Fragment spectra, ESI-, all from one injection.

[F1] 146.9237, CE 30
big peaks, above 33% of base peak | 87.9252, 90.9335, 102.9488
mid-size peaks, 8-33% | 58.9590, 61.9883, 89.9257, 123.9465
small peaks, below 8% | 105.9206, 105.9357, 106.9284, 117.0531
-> Likely inorganic or metal-containing ion. The spectrum may be mixed. Retention time: 1086 s.

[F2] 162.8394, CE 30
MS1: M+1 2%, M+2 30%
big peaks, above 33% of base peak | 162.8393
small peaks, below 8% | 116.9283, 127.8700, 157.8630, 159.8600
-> Likely inorganic or metal-containing ion. Retention time: 1087 s.

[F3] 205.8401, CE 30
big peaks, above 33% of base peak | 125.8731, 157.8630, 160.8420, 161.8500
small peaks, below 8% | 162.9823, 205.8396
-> Likely inorganic or metal-containing ion. Retention time: 1087 s.

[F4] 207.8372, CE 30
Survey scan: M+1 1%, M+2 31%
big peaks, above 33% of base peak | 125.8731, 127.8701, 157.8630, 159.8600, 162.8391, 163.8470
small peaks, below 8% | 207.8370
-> Likely inorganic or metal-containing ion. Retention time: 1087 s.

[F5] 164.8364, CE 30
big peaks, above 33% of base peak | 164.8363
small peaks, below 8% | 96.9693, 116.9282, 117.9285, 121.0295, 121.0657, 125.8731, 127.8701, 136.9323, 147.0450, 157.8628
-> Likely inorganic or metal-containing ion. Retention time: 1087 s.

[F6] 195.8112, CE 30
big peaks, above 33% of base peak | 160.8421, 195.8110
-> Likely inorganic or metal-containing ion. Retention time: 1088 s.

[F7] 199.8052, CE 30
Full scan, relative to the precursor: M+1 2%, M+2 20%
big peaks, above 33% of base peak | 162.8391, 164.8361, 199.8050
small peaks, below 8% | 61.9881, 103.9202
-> Likely inorganic or metal-containing ion. A better scan would help confirm this. Retention time: 1088 s.

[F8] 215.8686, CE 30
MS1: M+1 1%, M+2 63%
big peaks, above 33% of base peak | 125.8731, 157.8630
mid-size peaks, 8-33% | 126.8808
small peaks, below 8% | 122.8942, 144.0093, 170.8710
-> Likely inorganic or metal-containing ion. Retention time: 1088 s.

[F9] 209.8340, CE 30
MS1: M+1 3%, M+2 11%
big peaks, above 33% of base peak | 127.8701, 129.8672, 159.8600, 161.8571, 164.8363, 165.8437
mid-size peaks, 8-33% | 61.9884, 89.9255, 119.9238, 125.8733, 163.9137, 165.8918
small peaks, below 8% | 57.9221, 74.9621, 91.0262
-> Likely inorganic or metal-containing ion. Retention time: 1088 s.

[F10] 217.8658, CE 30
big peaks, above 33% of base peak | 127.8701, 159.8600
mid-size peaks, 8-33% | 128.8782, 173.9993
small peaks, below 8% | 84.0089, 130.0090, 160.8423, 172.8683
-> Likely inorganic or metal-containing ion. Retention time: 1089 s.

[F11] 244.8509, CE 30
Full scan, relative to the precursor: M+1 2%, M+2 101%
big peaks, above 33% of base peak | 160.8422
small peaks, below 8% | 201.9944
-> Likely inorganic or metal-containing ion. Retention time: 1089 s.

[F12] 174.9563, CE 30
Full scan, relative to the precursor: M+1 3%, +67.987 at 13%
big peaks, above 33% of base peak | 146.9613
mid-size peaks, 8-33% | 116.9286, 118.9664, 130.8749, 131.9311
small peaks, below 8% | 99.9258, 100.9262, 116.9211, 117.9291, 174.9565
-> Likely inorganic or metal-containing ion. Retention time: 1090 s.

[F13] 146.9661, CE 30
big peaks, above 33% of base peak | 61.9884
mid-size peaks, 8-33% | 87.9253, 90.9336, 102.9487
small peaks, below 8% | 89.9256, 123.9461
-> Likely inorganic or metal-containing ion. The spectrum may be mixed. Retention time: 1090 s.

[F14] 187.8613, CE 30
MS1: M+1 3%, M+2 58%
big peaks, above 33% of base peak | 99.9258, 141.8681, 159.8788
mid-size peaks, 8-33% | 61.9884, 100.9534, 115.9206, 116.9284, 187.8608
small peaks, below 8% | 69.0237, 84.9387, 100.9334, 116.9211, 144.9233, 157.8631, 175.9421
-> Likely inorganic or metal-containing ion. Retention time: 1090 s.

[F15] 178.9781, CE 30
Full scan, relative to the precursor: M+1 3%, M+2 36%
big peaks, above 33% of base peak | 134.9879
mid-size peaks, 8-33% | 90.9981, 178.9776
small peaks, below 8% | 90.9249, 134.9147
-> Likely inorganic or metal-containing ion. A better scan would help confirm this. Retention time: 1092 s.

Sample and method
Acquired on: Thermo Scientific Q Exactive Plus
